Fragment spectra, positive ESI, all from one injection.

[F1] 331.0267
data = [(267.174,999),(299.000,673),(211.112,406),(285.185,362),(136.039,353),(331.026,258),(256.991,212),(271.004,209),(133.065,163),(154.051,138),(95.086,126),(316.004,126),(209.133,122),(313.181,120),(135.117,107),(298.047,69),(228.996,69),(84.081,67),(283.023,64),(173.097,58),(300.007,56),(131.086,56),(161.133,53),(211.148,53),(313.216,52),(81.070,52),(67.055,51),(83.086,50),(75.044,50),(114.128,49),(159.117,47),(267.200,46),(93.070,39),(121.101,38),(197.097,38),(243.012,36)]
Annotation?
Precursor loses CH4O to 299.000. Low-mass fragments fit 95.086 C7H11+, 84.081 C5H10N+, 83.086 C6H11+, 81.070 C6H9+, 75.044 C3H7O2+, 67.055 C5H7+. Retention 4.0 min.

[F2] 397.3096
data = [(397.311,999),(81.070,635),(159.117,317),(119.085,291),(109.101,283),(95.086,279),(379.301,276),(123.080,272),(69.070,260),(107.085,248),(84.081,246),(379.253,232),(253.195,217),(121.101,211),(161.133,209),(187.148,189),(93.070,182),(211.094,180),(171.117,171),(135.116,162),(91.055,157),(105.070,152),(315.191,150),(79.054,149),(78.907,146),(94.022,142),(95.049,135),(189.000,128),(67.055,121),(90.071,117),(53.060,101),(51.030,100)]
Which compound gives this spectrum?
Precursor loses H2O to 379.301. Low-mass fragments fit 171.117 C13H15+, 161.133 C12H17+, 159.117 C12H15+, 123.080 C8H11O+, 121.101 C9H13+, 119.085 C9H11+, 109.101 C8H13+, 107.085 C8H11+, 105.070 C8H9+, 95.086 C7H11+, 95.049 C6H7O+, 93.070 C7H9+, 91.055 C7H7+, 84.081 C5H10N+, 81.070 C6H9+, 79.054 C6H7+, 69.070 C5H9+, 67.055 C5H7+. Retention 4.1 min.

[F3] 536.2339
data = [(536.235,999,"C24H34N5O9+ (precursor)"),(500.214,155,"C24H30N5O7+ (2 H2O lost)"),(518.223,108,"C24H32N5O8+ (H2O lost)"),(84.081,13,"C5H10N+"),(431.493,12),(458.434,12),(56.952,9)]
What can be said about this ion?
Best ion formula, uncertain: C24H34N5O9+. (p = 0.66). Retention 3.6 min.
Candidates for C24H33N5O9 [M+H]+, with the chance of each: Cc1cc2nc3c(=O)n(CCCCCCC(=O)O)c(=O)[nH]c3nc2cc1NCC(O)C(O)C(O)C(O)CO: 6%; Cc1cc2nc3c(=O)[nH]c(=O)nc-3n(CCCCCCC(=O)O)c2cc1NCC(O)C(O)C(O)C(O)CO: 5%; something else: 89%

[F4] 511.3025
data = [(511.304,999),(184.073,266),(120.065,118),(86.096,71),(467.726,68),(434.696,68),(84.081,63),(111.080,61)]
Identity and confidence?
Low-mass fragments fit 120.065 C4H10NO3+, 86.096 C5H12N+, 84.081 C5H10N+. Retention 4.2 min.

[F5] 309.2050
data = [(263.081,999),(81.070,913,"C6H9+"),(109.065,457,"C7H9O+"),(291.195,420,"C18H27O3+ (H2O lost)"),(123.080,382,"C8H11O+ (C10H18O3 lost)"),(79.054,294,"C6H7+"),(309.206,288,"C18H29O4+ (precursor)"),(281.091,287),(273.184,266,"C18H25O2+ (2 H2O lost)"),(95.086,258,"C7H11+"),(121.101,236,"C9H13+ (C9H16O4 lost)"),(107.085,228,"C8H11+"),(105.070,219,"C8H9+"),(67.054,218,"C5H7+"),(99.080,183,"C6H11O+"),(97.065,175,"C6H9O+"),(125.096,174,"C8H13O+ (C10H16O3 lost)"),(149.096,168,"C10H13O+ (C8H16O3 lost)"),(131.085,115,"C10H11+ (C8H18O4 lost)"),(250.091,109),(228.048,105),(55.055,103,"C4H7+"),(137.096,100,"C9H13O+ (C9H16O3 lost)"),(135.080,99,"C9H11O+ (C9H18O3 lost)"),(93.070,99,"C7H9+"),(84.081,98),(119.085,97,"C9H11+ (C9H18O4 lost)"),(95.049,96,"C6H7O+"),(91.054,93,"C7H7+"),(135.116,91,"C10H15+ (C8H14O4 lost)"),(291.161,90),(57.034,90,"C3H5O+"),(175.112,90,"C12H15O+ (C6H14O3 lost)"),(193.122,89,"C12H17O2+ (C6H12O2 lost)"),(69.070,87,"C5H9+"),(133.101,87,"C10H13+ (C8H16O4 lost)")]
Best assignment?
Ion formula C18H29O4+; adduct and structure open. (p = 0.96). Retention 3.8 min.

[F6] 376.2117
data = [(312.195,999,"C20H26NO2+ (CH2O2 + H2O lost)"),(330.205,403,"C20H28NO3+ (CH2O2 lost)"),(313.180,288,"C20H25O3+ (CH5NO2 lost)"),(229.051,196),(95.086,188,"C7H11+"),(134.060,173,"C8H8NO+"),(133.101,117,"C10H13+"),(228.047,108),(67.054,92,"C5H7+"),(157.065,92,"C11H9O+"),(81.070,92,"C6H9+"),(131.086,91,"C10H11+"),(119.073,89),(107.086,87,"C8H11+"),(93.070,85,"C7H9+"),(376.212,76,"C21H30NO5+ (precursor)"),(267.174,75,"C19H23O+ (C2H7NO4 lost)"),(295.169,72,"C20H23O2+ (CH7NO3 lost)"),(159.080,71,"C11H11O+"),(331.207,71),(91.054,68,"C7H7+"),(173.061,56),(133.065,55,"C9H9O+"),(348.219,55),(298.943,52),(96.924,51),(105.070,50,"C8H9+"),(298.908,50),(161.059,49),(55.055,48,"C4H7+"),(117.069,48,"C9H9+"),(141.881,45),(55.021,36)]
Which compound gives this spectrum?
Best ion formula, uncertain: C21H30NO5+. (p = 0.79). Retention 4.3 min.

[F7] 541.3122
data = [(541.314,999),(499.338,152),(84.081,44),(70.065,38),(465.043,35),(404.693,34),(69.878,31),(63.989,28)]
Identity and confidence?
Low-mass fragments fit 84.081 C5H10N+, 70.065 C4H8N+. Retention 4.4 min.

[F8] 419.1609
data = [(419.160,999,"C19H28N2NaO5S+ (precursor)"),(132.065,609,"C5H10NO3+"),(72.045,140,"C3H6NO+"),(133.069,67),(289.097,61,"C13H18N2NaO2S+ (C6H10O3 lost)"),(84.081,59,"C5H10N+"),(294.135,54,"C12H24NO5S+ (C7H4NNa lost)"),(86.060,45,"C4H8NO+"),(311.751,37),(187.109,36,"C11H16NaO+"),(69.070,35,"C5H9+"),(91.043,34)]
Best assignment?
Ion C19H28N2NaO5S+, likely [M+Na]+ of C19H28N2O5S; structure open. This scan alone may not settle the call. (p = 0.86). Retention 3.9 min.
Candidates for C19H28N2O5S [M+Na]+, with the chance of each: CC(C)(CO)C(O)C(=O)NCCC(=O)NCCSC(=O)Cc1ccccc1 (in silico): 17%; something else: 83%

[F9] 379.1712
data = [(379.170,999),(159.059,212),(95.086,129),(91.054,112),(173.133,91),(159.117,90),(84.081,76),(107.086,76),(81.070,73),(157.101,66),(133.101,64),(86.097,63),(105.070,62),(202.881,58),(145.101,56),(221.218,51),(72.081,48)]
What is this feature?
Low-mass fragments fit 173.133 C13H17+, 159.117 C12H15+, 157.101 C12H13+, 145.101 C11H13+, 133.101 C10H13+, 107.086 C8H11+, 105.070 C8H9+, 95.086 C7H11+, 91.054 C7H7+, 86.097 C5H12N+, 84.081 C5H10N+, 81.070 C6H9+, 72.081 C4H10N+. Ranked ion formulas (unconfirmed): C16H31N2O4S2+ (score 0.10, explains 90%). Retention 3.9 min.

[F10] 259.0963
data = [(123.044,999,"C7H7O2+ (C8H8O2 lost)"),(131.049,311,"C9H7O+ (C6H8O3 lost)"),(149.060,293,"C9H9O2+ (C6H6O2 lost)"),(103.054,80,"C8H7+ (C7H8O4 lost)"),(241.075,75),(241.195,35),(124.047,34)]
Identity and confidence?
Ion C15H15O4+, likely [M+H]+ of C15H14O4; structure open. (p = 0.86). Retention 3.7 min.

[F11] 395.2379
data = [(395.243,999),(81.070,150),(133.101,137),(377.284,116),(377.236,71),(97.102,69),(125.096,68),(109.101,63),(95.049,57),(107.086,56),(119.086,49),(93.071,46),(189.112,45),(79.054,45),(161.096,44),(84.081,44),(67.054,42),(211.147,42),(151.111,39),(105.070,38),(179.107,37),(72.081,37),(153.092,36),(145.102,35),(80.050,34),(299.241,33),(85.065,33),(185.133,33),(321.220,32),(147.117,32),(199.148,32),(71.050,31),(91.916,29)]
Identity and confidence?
Low-mass fragments fit 153.092 C9H13O2+, 147.117 C11H15+, 145.102 C11H13+, 133.101 C10H13+, 125.096 C8H13O+, 119.086 C9H11+, 109.101 C8H13+, 107.086 C8H11+, 105.070 C8H9+, 97.102 C7H13+, 95.049 C6H7O+, 85.065 C5H9O+, 84.081 C5H10N+, 81.070 C6H9+, 80.050 C5H6N+, 79.054 C6H7+, 72.081 C4H10N+, 71.050 C4H7O+, 67.054 C5H7+. Retention 4.0 min.

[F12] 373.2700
data = [(88.076,999,"C4H10NO+"),(188.164,303,"C10H22NO2+ (C9H15NO3 lost)"),(355.263,146),(373.273,87,"C19H37N2O5+ (precursor)"),(234.022,79),(95.085,66,"C7H11+"),(70.065,57,"C4H8N+"),(159.117,35),(247.169,33),(81.070,30),(109.101,30),(93.070,30)]
Best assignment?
Best ion formula, uncertain: C19H37N2O5+. This scan alone may not settle the call. (p = 0.66). Retention 4.0 min.

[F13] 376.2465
data = [(376.248,999,"C22H34NO4+ (precursor)"),(146.027,102),(84.081,39,"C5H10N+"),(131.086,39,"C10H11+"),(230.138,34,"C11H20NO4+ (C11H14 lost)"),(70.066,33,"C4H8N+"),(132.012,31),(128.161,28),(105.070,27,"C8H9+"),(93.070,25,"C7H9+"),(268.712,24)]
What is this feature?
Best ion formula, uncertain: C22H34NO4+. This scan alone may not settle the call. (p = 0.67). Retention 3.7 min.

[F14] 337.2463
data = [(337.246,999,"C17H34N2NaO3+ (precursor)"),(279.240,772,"C15H32N2NaO+ (*[N+](C)(C)CCCNC(=O)CCCCCCCCC)"),(126.052,679,"C4H9NNaO2+"),(234.183,575,"C13H25NNaO+ (C4H9NO2 lost)"),(212.201,508,"C13H26NO+ (*CCCNC(=O)CCCCCCCCC)"),(81.070,70,"C6H9+"),(209.133,59),(95.085,56,"C7H11+"),(235.186,30),(213.205,28),(279.210,28),(159.117,26),(155.144,26),(69.070,26),(280.244,23)]
Identity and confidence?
[M+Na]+ of C17H34N2O3, probably 2-[3-(decanoylamino)propyl-dimethylazaniumyl]acetate, CCCCCCCCCC(=O)NCCC[N+](C)(C)CC(=O)[O-]. (p = 0.71). Retention 4.2 min.
Candidates for C17H34N2O3 [M+Na]+, with the chance of each: 2-[3-(decanoylamino)propyl-dimethylazaniumyl]acetate, CCCCCCCCCC(=O)NCCC[N+](C)(C)CC(=O)[O-]: 71%; something else: 29%

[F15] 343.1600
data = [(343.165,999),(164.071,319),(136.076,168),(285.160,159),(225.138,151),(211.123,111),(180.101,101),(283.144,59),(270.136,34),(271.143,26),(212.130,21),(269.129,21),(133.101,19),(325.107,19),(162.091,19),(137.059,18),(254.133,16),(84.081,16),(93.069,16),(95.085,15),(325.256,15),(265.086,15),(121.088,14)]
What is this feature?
Low-mass fragments fit 136.076 C8H10NO+, 133.101 C10H13+, 93.069 C7H9+, 84.081 C5H10N+. Retention 3.9 min.

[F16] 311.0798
data = [(156.077,999,"C6H10N3O2+ (*Nc1cc(OC)nc(OC)n1)"),(311.080,846,"C12H15N4O4S+ (precursor)"),(156.011,759,"C6H6NO2S+ (*S(=O)(=O)c1ccc(N)cc1)"),(108.044,494,"C6H6NO+"),(245.103,180,"C12H13N4O2+ (H2O2S lost)"),(218.023,130,"C6H8N3O4S+ (*S(=O)(=O)Nc1cc(OC)nc(OC)n1)"),(157.081,107),(157.015,93),(68.050,85,"C4H6N+"),(92.049,71,"C6H6N+ (*c1ccc(N)cc1)"),(155.069,61),(109.048,51),(246.106,51),(154.061,45,"C6H8N3O2+ (*Nc1cc(OC)nc(OC)n1)"),(173.058,42),(230.079,35),(127.050,35)]
What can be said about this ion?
[M+H]+ of C12H14N4O4S, probably Sulfadimethoxine, COc1cc(NS(=O)(=O)c2ccc(N)cc2)nc(OC)n1. Likely class: Benzene and substituted derivatives. (p = 0.79). Retention 3.6 min.
Candidates for C12H14N4O4S [M+H]+, with the chance of each: Sulfadimethoxine, COc1cc(NS(=O)(=O)c2ccc(N)cc2)nc(OC)n1: 79%; sulphamoprine, COc1cc(OC)nc(NS(=O)(=O)c2ccc(N)cc2)n1: 9%; Sulfadoxine, COc1ncnc(NS(=O)(=O)c2ccc(N)cc2)c1OC: 5%; something else: 7%

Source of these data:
Species: Mus musculus
Mass spectrometer: Q Exactive
Strain: C57BL/6N
Time: post stress
Method: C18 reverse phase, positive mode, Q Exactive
Sleep: ad libitum
Treatment: MV
Extract: methanol-water (1:1)
Material: stool
Latitude and longitude as deposited: 42.06 N, 87.67 W
Project: ONR Primary - Stool
